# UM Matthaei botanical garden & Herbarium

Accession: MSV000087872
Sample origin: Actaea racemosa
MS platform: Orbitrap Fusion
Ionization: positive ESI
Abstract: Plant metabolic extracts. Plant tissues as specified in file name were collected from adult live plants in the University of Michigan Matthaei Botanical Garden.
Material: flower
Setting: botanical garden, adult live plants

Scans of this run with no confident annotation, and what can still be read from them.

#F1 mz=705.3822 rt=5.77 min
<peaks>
85.0288 = 27 C4H5O2+;
97.0287 = 24 C5H5O2+;
115.0391 = 47 C5H7O3+;
123.0804 = 30 C8H11O+;
201.0390 = 100;
219.0495 = 71 C8H11O7+;
253.1947 = 19 C19H25+;
379.2626 = 23 C26H35O2+;
397.2733 = 15 C26H37O3+;
433.3096 = 32 C30H41O2+;
451.3199 = 45 C30H43O3+;
615.3159 = 33 C34H47O10+;
669.3624 = 23 C38H53O10+;
705.3875 = 69 C38H57O12+ precursor
</peaks>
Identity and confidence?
Ion C38H57O12+, likely [M+H]+ of C38H56O12; structure open.

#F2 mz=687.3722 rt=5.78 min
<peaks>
85.0289 = 37 C4H5O2+;
95.0859 = 13 C7H11+;
97.0287 = 28 C5H5O2+;
115.0391 = 44 C5H7O3+;
123.0802 = 11 C8H11O+;
201.0391 = 100;
219.0496 = 66 C8H11O7+;
253.1949 = 9 C19H25+;
415.2995 = 11 C28H40NaO+;
433.3092 = 44;
451.3204 = 49;
469.3303 = 17;
669.3608 = 22 C36H54NaO10+;
687.3727 = 42 C36H56NaO11+ precursor
</peaks>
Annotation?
Tentative composition C36H56NaO11+. This ion alone may not settle the call.

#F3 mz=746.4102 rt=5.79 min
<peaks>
58.0658 = 19 C3H8N+;
83.0496 = 11 C5H7O+;
85.0290 = 3 C4H5O2+;
97.0288 = 7 C5H5O2+;
100.0760 = 14 C5H10NO+;
115.0391 = 8 C5H7O3+;
157.0493 = 2 C7H9O4+;
201.0391 = 17;
219.0498 = 7 C8H11O7+;
451.3180 = 3;
643.3845 = 11 C37H55O9+;
687.3723 = 38 C38H55O11+;
702.4183 = 11 C39H60NO10+;
746.4089 = 100 C40H60NO12+ precursor
</peaks>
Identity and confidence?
Tentative composition C40H60NO12+. This ion alone may not settle the call.

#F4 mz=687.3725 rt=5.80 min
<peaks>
85.0288 = 34 C4H5O2+;
87.0079 = 10 C3H3O3+;
95.0858 = 11 C7H11+;
97.0287 = 35 C5H5O2+;
115.0391 = 49 C5H7O3+;
125.0963 = 9 C8H13O+;
201.0391 = 100;
219.0496 = 60 C8H11O7+;
379.2630 = 12;
433.3101 = 40;
451.3197 = 61;
469.3297 = 19;
669.3632 = 10 C36H54NaO10+;
687.3726 = 45 C36H56NaO11+ precursor
</peaks>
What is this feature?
Tentative composition C36H56NaO11+. This ion alone may not settle the call.

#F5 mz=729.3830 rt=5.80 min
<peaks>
85.0287 = 20 C4H5O2+;
95.0857 = 16 C7H11+;
97.0287 = 30 C5H5O2+;
107.0855 = 14 C8H11+;
115.0390 = 45 C5H7O3+;
201.0390 = 100;
219.0497 = 46 C8H11O7+;
415.2991 = 26 C30H39O+;
433.3094 = 53 C30H41O2+;
451.3195 = 62 C30H43O3+;
475.3187 = 12 C32H43O3+;
493.3304 = 18 C32H45O4+;
669.3600 = 16;
729.3854 = 15 C40H57O12+ precursor
</peaks>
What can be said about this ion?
Tentative composition C40H57O12+. This ion alone may not settle the call.

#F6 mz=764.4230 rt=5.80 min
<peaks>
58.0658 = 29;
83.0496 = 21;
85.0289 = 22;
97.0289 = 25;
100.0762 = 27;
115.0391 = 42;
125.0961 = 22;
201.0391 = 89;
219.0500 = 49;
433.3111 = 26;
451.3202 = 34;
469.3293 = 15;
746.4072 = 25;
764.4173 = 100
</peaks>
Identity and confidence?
By mass alone: 115.0391 C5H7O3+, 100.0762 C5H10NO+, 97.0289 C5H5O2+, 85.0289 C4H5O2+, 83.0496 C5H7O+, 58.0658 C3H8N+.

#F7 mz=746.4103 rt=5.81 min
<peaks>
58.0658 = 15 C3H8N+;
83.0496 = 11 C5H7O+;
85.0287 = 3 C4H5O2+;
97.0286 = 5 C5H5O2+;
100.0760 = 14 C5H10NO+;
115.0391 = 10 C5H7O3+;
177.1268 = 2 C12H17O+;
201.0389 = 18;
219.0495 = 8 C8H11O7+;
451.3227 = 3 C30H43O3+;
643.3846 = 10 C37H55O9+;
687.3726 = 39 C38H55O11+;
702.4196 = 11 C39H60NO10+;
746.4091 = 100 C40H60NO12+ precursor
</peaks>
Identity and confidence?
Tentative composition C40H60NO12+. This ion alone may not settle the call.

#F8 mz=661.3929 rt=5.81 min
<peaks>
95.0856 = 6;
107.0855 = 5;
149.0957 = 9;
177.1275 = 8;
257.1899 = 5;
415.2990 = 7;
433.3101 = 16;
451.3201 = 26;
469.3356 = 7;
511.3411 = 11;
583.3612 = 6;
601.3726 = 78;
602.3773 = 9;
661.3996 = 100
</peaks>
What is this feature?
Mass differences fit C2H4O2 to 601.3726. By mass alone: 107.0855 C8H11+, 95.0856 C7H11+.

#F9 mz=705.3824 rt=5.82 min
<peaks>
85.0289 = 31 C4H5O2+;
87.0081 = 15 C3H3O3+;
95.0859 = 13 C7H11+;
97.0287 = 39 C5H5O2+;
115.0391 = 65 C5H7O3+;
201.0390 = 100;
219.0496 = 63 C8H11O7+;
379.2623 = 29 C26H35O2+;
397.2731 = 14 C26H37O3+;
433.3091 = 41 C30H41O2+;
451.3198 = 51 C30H43O3+;
469.3306 = 36 C30H45O4+;
487.3403 = 13 C30H47O5+;
705.3884 = 20 C38H57O12+ precursor
</peaks>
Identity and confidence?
Ion C38H57O12+, likely [M+H]+ of C38H56O12; structure open.

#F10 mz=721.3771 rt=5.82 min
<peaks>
69.0340 = 22 C4H5O+;
97.0287 = 66 C5H5O2+;
113.0598 = 15 C6H9O2+;
115.0391 = 100 C5H7O3+;
201.0392 = 29;
291.2100 = 18 C22H27+;
309.2208 = 25 C22H29O+;
335.2359 = 23 C24H31O+;
377.2469 = 30 C26H33O2+;
395.2575 = 32 C26H35O3+;
431.2939 = 17 C30H39O2+;
449.3044 = 37 C30H41O3+;
467.3147 = 40 C30H43O4+;
485.3252 = 50 C30H45O5+
</peaks>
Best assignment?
Tentative composition C38H57O13+. A better scan would help confirm this.

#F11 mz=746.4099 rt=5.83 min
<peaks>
58.0658 = 17 C3H8N+;
83.0496 = 13 C5H7O+;
85.0288 = 4 C4H5O2+;
97.0287 = 7 C5H5O2+;
100.0760 = 16 C5H10NO+;
115.0390 = 9 C5H7O3+;
157.0492 = 3 C7H9O4+;
201.0391 = 22;
219.0500 = 7 C8H11O7+;
451.3185 = 3;
643.3839 = 10 C37H55O9+;
687.3730 = 42 C38H55O11+;
702.4195 = 11 C39H60NO10+;
746.4092 = 100 C40H60NO12+ precursor
</peaks>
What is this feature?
Tentative composition C40H60NO12+. This ion alone may not settle the call.

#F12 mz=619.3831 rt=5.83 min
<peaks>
73.0290 = 23 C3H5O2+;
95.0857 = 17 C7H11+;
125.0963 = 38 C8H13O+;
269.1904 = 24 C19H25O+;
287.1999 = 16 C19H27O2+;
379.2613 = 24;
397.2737 = 34 C26H37O3+;
415.2897 = 23;
433.3096 = 53;
451.3195 = 86 C30H43O3+;
469.3308 = 82 C30H45O4+;
487.3423 = 24 C30H47O5+;
601.3748 = 25 C35H53O8+;
619.3838 = 100 C35H55O9+ precursor
</peaks>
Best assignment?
[M+H]+ of C35H54O9; a weak lead is CC1CC2OC3(OC2C(C)(C)O)C1C1(C)CCC24CC25CCC(OC2OCC(O)C(O)C2O)C(C)(C)C5CC=C4C1(C)C3O or something close to it. Likely class: Steroids and steroid derivatives.

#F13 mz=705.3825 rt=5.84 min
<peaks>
85.0288 = 34 C4H5O2+;
95.0859 = 10 C7H11+;
97.0287 = 26 C5H5O2+;
115.0391 = 47 C5H7O3+;
201.0391 = 100;
219.0495 = 60 C8H11O7+;
379.2621 = 16 C26H35O2+;
397.2739 = 13 C26H37O3+;
415.2972 = 9;
433.3087 = 40 C30H41O2+;
451.3198 = 63 C30H43O3+;
469.3307 = 44 C30H45O4+;
487.3416 = 17 C30H47O5+;
705.3917 = 16 C38H57O12+ precursor
</peaks>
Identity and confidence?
Ion C38H57O12+, likely [M+H]+ of C38H56O12; structure open.

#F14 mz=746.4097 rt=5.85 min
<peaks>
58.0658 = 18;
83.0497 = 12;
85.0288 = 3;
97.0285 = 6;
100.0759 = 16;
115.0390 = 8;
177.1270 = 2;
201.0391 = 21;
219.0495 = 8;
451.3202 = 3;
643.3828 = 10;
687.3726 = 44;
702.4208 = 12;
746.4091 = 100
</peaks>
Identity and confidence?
Tentative formulas, best first: C40H60NO12+, score 0.27. Mass differences fit CO2 to 702.4208. By mass alone: 115.0390 C5H7O3+, 100.0759 C5H10NO+, 97.0285 C5H5O2+, 85.0288 C4H5O2+, 83.0497 C5H7O+, 58.0658 C3H8N+.

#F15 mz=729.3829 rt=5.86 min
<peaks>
115.0391 = 39 C5H7O3+;
149.0959 = 24 C10H13O+;
201.0390 = 88;
219.0495 = 86 C8H11O7+;
251.1782 = 9;
415.2991 = 30 C30H39O+;
433.3093 = 79 C30H41O2+;
451.3199 = 100 C30H43O3+;
475.3205 = 13 C32H43O3+;
493.3309 = 25 C32H45O4+;
651.3500 = 11 C38H51O9+;
669.3616 = 36 C38H53O10+;
711.3704 = 17;
729.3890 = 43 C40H57O12+ precursor
</peaks>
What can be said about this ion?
Tentative composition C40H57O12+. This ion alone may not settle the call.

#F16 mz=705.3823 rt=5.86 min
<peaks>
85.0288 = 39 C4H5O2+;
95.0858 = 12 C7H11+;
97.0287 = 28 C5H5O2+;
105.0185 = 9 C3H5O4+;
115.0391 = 60 C5H7O3+;
171.0287 = 10 C7H7O5+;
201.0391 = 100;
219.0495 = 75 C8H11O7+;
379.2614 = 14;
397.2732 = 13 C26H37O3+;
433.3097 = 37 C30H41O2+;
451.3202 = 58 C30H43O3+;
469.3304 = 42 C30H45O4+;
487.3412 = 10 C30H47O5+
</peaks>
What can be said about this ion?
Ion C38H57O12+, likely [M+H]+ of C38H56O12; structure open.

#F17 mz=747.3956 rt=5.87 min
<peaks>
83.0497 = 12 C5H7O+;
85.0289 = 26 C4H5O2+;
87.0081 = 10 C3H3O3+;
97.0287 = 28 C5H5O2+;
115.0391 = 52 C5H7O3+;
121.0648 = 8 C8H9O+;
121.1013 = 9;
149.0959 = 87 C10H13O+;
201.0391 = 100;
219.0495 = 51 C8H11O7+;
433.3101 = 16 C30H41O2+;
451.3207 = 21 C30H43O3+;
687.3729 = 18 C38H55O11+;
688.3753 = 21
</peaks>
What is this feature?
Ion C40H59O13+, likely [M+H]+ of C40H58O13; structure open. Likely class: Steroids and steroid derivatives.

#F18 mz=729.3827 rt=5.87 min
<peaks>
85.0289 = 34 C4H5O2+;
95.0859 = 15 C7H11+;
97.0287 = 30 C5H5O2+;
107.0857 = 11 C8H11+;
115.0391 = 57 C5H7O3+;
149.0960 = 34 C10H13O+;
171.0287 = 11 C7H7O5+;
201.0391 = 100;
219.0496 = 73 C8H11O7+;
415.3000 = 22 C30H39O+;
433.3097 = 59 C30H41O2+;
451.3204 = 75 C30H43O3+;
493.3302 = 10 C32H45O4+;
669.3666 = 11 C38H53O10+
</peaks>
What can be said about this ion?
Tentative composition C40H57O12+. This ion alone may not settle the call.

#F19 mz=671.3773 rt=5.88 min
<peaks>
85.0288 = 26 C4H5O2+;
87.0080 = 10 C3H3O3+;
95.0859 = 21 C7H11+;
97.0287 = 28 C5H5O2+;
115.0391 = 52 C5H7O3+;
145.1010 = 9 C11H13+;
149.0959 = 10 C10H13O+;
201.0390 = 100;
219.0495 = 58 C8H11O7+;
253.1946 = 19 C19H25+;
417.3141 = 11;
435.3249 = 33;
453.3358 = 11;
671.3776 = 24 C36H56NaO10+ precursor
</peaks>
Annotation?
Tentative composition C36H56NaO10+. This ion alone may not settle the call.

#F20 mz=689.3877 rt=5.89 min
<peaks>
85.0288 = 24 C4H5O2+;
95.0858 = 17 C7H11+;
97.0287 = 24 C5H5O2+;
115.0391 = 45 C5H7O3+;
149.0959 = 22 C10H13O+;
201.0391 = 100;
219.0496 = 69 C8H11O7+;
253.1942 = 17 C19H25+;
381.2780 = 20 C26H37O2+;
395.2945 = 11 C27H39O2+;
435.3248 = 30 C30H43O2+;
453.3351 = 27 C30H45O3+;
671.3766 = 11 C38H55O10+;
689.3886 = 46 C38H57O11+ precursor
</peaks>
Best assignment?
Tentative composition C38H57O11+.

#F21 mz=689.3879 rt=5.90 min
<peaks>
85.0288 = 26 C4H5O2+;
95.0859 = 22 C7H11+;
97.0287 = 28 C5H5O2+;
115.0391 = 53 C5H7O3+;
149.0959 = 26 C10H13O+;
201.0391 = 100;
201.1638 = 11 C15H21+;
219.0497 = 83 C8H11O7+;
253.1950 = 15 C19H25+;
381.2781 = 18 C26H37O2+;
417.3140 = 11 C30H41O+;
435.3253 = 37 C30H43O2+;
453.3359 = 31 C30H45O3+;
689.3886 = 54 C38H57O11+ precursor
</peaks>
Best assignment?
Tentative composition C38H57O11+.

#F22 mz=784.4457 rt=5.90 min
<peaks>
85.0289 = 23 C4H5O2+;
97.0287 = 14 C5H5O2+;
115.0390 = 32 C5H7O3+;
149.0959 = 18 C10H13O+;
184.0728 = 10 C9H12O4+•;
201.0389 = 75;
201.1640 = 14 C15H21+;
219.0495 = 100 C8H11O7+;
417.3125 = 11;
435.3257 = 55 C30H43O2+;
453.3350 = 37 C30H45O3+;
671.3757 = 28;
689.3896 = 15 C38H57O11+;
707.3978 = 12 C38H59O12+
</peaks>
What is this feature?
Tentative composition C40H66NO14+.

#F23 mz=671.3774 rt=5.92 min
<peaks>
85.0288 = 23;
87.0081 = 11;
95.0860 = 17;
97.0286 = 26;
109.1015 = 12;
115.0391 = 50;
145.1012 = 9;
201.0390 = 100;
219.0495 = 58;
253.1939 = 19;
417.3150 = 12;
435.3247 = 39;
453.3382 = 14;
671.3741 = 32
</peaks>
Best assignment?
Tentative formulas, best first: C38H55O10+, score 0.31; C31H60O13P+, score 0.24. By mass alone: 145.1012 C11H13+, 115.0391 C5H7O3+, 109.1015 C8H13+, 97.0286 C5H5O2+, 95.0860 C7H11+, 87.0081 C3H3O3+, 85.0288 C4H5O2+.

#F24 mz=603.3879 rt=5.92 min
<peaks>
73.0290 = 58 C3H5O2+;
95.0858 = 22 C7H11+;
115.0391 = 18 C5H7O3+;
121.1012 = 15;
253.1945 = 37 C19H25+;
271.2050 = 52 C19H27O+;
289.2158 = 28 C19H29O2+;
381.2778 = 16 C26H37O2+;
399.2888 = 21 C26H39O3+;
435.3251 = 47 C30H43O2+;
453.3356 = 68 C30H45O3+;
471.3462 = 20 C30H47O4+;
585.3775 = 15 C35H53O7+;
603.3880 = 100 C35H55O8+ precursor
</peaks>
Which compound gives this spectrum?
Ion C35H55O8+, likely [M+H]+ of C35H54O8; structure open.

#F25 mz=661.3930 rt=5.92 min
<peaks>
107.0857 = 8 C8H11+;
139.0751 = 6 C8H11O2+;
177.1270 = 10 C12H17O+;
257.1893 = 8 C18H25O+;
397.2731 = 6 C26H37O3+;
415.2978 = 7;
433.3094 = 27 C30H41O2+;
451.3198 = 35 C30H43O3+;
469.3304 = 9 C30H45O4+;
493.3307 = 9 C32H45O4+;
511.3415 = 18 C32H47O5+;
601.3725 = 100 C35H53O8+;
643.3892 = 7;
661.3986 = 47 C37H57O10+ precursor
</peaks>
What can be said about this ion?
Ion C37H57O10+, likely [M+H]+ of C37H56O10; structure open.

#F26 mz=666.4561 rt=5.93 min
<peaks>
73.0290 = 37 C3H5O2+;
95.0859 = 12 C7H11+;
115.0392 = 13 C5H7O3+;
253.1948 = 43 C19H25+;
271.2051 = 62 C19H27O+;
287.2001 = 12 C19H27O2+;
289.2163 = 30 C19H29O2+;
363.2658 = 17;
381.2783 = 69;
399.2902 = 31 C26H39O3+;
435.3247 = 15;
453.3363 = 11;
549.3413 = 100 C31H49O8+;
603.3878 = 39 C35H55O8+
</peaks>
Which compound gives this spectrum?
Ion C37H64NO9+, likely [M+NH4]+ of C37H60O9; structure open.

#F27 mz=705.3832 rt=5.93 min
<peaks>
85.0289 = 28 C4H5O2+;
87.0081 = 12 C3H3O3+;
97.0287 = 32 C5H5O2+;
115.0391 = 54 C5H7O3+;
201.0391 = 100;
219.0496 = 69 C8H11O7+;
379.2625 = 17 C26H35O2+;
397.2739 = 12 C26H37O3+;
415.2956 = 10;
433.3098 = 43 C30H41O2+;
451.3201 = 64 C30H43O3+;
469.3308 = 45 C30H45O4+;
487.3419 = 15 C30H47O5+;
705.3915 = 13 C38H57O12+ precursor
</peaks>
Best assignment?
Ion C38H57O12+, likely [M+H]+ of C38H56O12; structure open.

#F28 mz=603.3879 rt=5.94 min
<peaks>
73.0290 = 49 C3H5O2+;
95.0857 = 19 C7H11+;
115.0392 = 15 C5H7O3+;
149.0961 = 15 C10H13O+;
253.1949 = 32 C19H25+;
271.2050 = 45 C19H27O+;
289.2165 = 25 C19H29O2+;
381.2778 = 11 C26H37O2+;
399.2890 = 23 C26H39O3+;
435.3246 = 46 C30H43O2+;
453.3358 = 62 C30H45O3+;
471.3438 = 16;
585.3771 = 13 C35H53O7+;
603.3878 = 100 C35H55O8+ precursor
</peaks>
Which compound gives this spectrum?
Ion C35H55O8+, likely [M+H]+ of C35H54O8; structure open.

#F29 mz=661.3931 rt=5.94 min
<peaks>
107.0857 = 8 C8H11+;
149.0958 = 13 C10H13O+;
177.1271 = 9 C12H17O+;
257.1898 = 8 C18H25O+;
415.2982 = 8;
433.3094 = 23 C30H41O2+;
451.3199 = 38 C30H43O3+;
469.3293 = 8 C30H45O4+;
493.3374 = 12 C25H49O9+;
511.3437 = 19 C32H47O5+;
584.3638 = 11;
601.3727 = 100 C35H53O8+;
602.3761 = 38;
643.4009 = 43
</peaks>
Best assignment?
Ion C37H57O10+, likely [M+H]+ of C37H56O10; structure open. A better scan would help confirm this.
